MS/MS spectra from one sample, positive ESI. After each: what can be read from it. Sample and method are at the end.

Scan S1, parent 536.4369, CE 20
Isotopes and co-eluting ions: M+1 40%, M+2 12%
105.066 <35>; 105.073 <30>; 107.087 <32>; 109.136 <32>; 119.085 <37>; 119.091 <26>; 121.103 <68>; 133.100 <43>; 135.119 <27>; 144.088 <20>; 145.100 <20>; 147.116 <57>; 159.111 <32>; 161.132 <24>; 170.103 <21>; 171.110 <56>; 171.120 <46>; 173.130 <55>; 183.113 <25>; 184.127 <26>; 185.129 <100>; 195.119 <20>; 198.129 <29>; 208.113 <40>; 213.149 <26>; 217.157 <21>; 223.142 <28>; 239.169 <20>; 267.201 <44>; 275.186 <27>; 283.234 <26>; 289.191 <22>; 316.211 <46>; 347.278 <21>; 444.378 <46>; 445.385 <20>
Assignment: Not annotated. Retention 452 s.

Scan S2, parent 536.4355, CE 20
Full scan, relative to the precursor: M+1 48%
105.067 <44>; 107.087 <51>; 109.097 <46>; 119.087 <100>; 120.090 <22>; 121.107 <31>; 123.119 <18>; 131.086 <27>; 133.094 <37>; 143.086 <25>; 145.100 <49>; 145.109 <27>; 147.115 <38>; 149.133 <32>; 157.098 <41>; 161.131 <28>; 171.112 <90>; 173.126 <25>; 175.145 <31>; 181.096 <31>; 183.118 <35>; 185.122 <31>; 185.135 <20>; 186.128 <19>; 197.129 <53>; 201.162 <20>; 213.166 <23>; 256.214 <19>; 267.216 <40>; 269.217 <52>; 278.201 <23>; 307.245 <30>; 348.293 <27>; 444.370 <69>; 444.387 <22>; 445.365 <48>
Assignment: Fragments with one fitting formula: 149.133 C11H17+, 107.087 C8H11+. Retention 451 s.

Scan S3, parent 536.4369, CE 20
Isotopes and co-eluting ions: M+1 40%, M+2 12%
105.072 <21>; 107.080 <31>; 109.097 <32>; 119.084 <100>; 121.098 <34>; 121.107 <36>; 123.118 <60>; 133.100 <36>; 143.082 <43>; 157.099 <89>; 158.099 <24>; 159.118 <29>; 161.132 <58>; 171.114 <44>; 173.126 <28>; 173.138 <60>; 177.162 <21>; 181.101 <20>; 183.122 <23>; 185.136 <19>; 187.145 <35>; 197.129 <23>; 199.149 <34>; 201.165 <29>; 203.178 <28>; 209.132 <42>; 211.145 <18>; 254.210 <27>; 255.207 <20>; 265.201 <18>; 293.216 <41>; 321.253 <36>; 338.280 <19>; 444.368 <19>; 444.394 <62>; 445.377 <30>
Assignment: Mass differences fit C3H9NO2 to 445.377. Fragments with one fitting formula: 123.118 C9H15+, 107.080 C3H11N2O2+. Retention 452 s.

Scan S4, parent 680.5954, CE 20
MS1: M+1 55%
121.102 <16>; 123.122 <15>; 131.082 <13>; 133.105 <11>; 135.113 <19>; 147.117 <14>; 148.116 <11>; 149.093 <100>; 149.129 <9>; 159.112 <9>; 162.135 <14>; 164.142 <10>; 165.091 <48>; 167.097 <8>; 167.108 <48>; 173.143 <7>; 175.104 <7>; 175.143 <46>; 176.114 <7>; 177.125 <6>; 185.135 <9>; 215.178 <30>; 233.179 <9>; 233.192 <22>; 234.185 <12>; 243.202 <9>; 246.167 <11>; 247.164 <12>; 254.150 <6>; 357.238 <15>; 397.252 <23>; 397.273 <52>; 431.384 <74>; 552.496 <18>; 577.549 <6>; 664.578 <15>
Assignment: Tentative composition C45H78NO3+. Another ion of the same compound would help confirm this. (p = 0.58). Retention 450 s.
Peaks: m/z 147.117 C11H15+; m/z 164.142 C11H18N+; m/z 165.091 C10H13O2+; m/z 167.108 C10H15O2+; m/z 215.178 C16H23+; m/z 233.192 C16H25O+; m/z 234.185 C15H24NO+; m/z 397.273 C26H37O3+; m/z 431.384 C29H51O2+; m/z 577.549 C38H73O3+ (C7H5N lost)

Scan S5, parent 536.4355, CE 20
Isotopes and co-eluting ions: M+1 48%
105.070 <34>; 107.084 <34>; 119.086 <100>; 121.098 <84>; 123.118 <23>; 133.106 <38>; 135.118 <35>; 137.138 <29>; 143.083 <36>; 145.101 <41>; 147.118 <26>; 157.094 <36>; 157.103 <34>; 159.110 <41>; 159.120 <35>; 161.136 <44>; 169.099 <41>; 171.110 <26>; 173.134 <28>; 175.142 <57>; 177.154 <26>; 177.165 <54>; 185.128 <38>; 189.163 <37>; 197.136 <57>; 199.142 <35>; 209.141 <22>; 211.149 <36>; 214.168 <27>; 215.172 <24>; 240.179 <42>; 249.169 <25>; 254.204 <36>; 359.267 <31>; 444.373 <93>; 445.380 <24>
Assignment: Fragments with one fitting formula: 135.118 C10H15+, 123.118 C9H15+. Retention 452 s.

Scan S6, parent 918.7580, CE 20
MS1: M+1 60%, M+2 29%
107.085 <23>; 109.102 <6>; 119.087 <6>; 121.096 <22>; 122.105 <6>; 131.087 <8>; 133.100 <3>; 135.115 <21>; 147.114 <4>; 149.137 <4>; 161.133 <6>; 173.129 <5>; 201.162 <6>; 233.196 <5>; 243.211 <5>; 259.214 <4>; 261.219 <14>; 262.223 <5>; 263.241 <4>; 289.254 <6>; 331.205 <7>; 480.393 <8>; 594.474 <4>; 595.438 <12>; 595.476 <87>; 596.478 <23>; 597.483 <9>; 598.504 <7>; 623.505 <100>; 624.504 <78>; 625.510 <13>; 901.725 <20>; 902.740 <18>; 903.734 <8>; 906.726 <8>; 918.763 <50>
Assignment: Ion formula C59H100NO6+; adduct and structure open. Likely class: Glycerolipids. A better scan would help confirm this. (p = 0.96). Retention 452 s.
Peaks: m/z 107.085 C8H11+; m/z 109.102 C8H13+; m/z 119.087 C9H11+; m/z 135.115 C10H15+; m/z 161.133 C12H17+; m/z 201.162 C15H21+; m/z 243.211 C18H27+; m/z 261.219 C18H29O+; m/z 289.254 C20H33O+; m/z 331.205 C24H27O+; m/z 594.474 C35H64NO6+; m/z 595.438 C38H59O5+; m/z 595.476 C39H63O4+; m/z 623.505 C41H67O4+; m/z 624.504 C40H66NO4+; m/z 901.725 C59H97O6+ (NH3 lost); m/z 918.763 precursor

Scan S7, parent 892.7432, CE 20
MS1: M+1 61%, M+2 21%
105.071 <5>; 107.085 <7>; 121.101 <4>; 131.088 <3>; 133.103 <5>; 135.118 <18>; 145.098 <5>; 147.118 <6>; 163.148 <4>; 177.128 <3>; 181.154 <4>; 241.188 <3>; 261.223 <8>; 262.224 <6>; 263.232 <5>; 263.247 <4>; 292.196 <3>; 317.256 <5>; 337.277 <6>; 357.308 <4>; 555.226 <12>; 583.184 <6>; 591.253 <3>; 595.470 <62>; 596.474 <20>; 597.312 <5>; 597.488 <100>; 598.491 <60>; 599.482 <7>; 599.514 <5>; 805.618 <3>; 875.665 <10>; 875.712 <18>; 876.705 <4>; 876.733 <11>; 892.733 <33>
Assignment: Tentative composition C57H98NO6+. Retention 451 s.
Peaks: m/z 105.071 C8H9+; m/z 107.085 C8H11+; m/z 135.118 C10H15+; m/z 147.118 C11H15+; m/z 163.148 C12H19+; m/z 261.223 C18H29O+; m/z 595.470 C39H63O4+; m/z 597.488 C39H65O4+; m/z 599.514 C43H67O+; m/z 875.712 C57H95O6+ (NH3 lost); m/z 876.705 C56H94NO6+ (CH4 lost); m/z 892.733 precursor

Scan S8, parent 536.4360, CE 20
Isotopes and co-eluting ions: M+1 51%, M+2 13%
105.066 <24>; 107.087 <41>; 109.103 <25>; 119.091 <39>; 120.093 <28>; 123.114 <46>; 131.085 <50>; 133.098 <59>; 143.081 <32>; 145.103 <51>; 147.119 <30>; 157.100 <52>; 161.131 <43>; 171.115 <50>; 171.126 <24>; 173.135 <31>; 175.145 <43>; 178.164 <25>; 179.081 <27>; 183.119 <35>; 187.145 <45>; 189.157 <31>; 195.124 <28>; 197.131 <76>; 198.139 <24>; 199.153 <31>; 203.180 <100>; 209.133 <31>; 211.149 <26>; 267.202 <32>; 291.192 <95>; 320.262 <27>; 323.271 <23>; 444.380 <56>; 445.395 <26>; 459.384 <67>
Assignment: Fragments with one fitting formula: 107.087 C8H11+. Retention 450 s.

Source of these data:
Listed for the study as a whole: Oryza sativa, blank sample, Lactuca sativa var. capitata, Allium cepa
MS platform: Waters Xevo G2 Q-Tof
Run details: organism: Eutrema japonicum; tissue: leaf, stem
Data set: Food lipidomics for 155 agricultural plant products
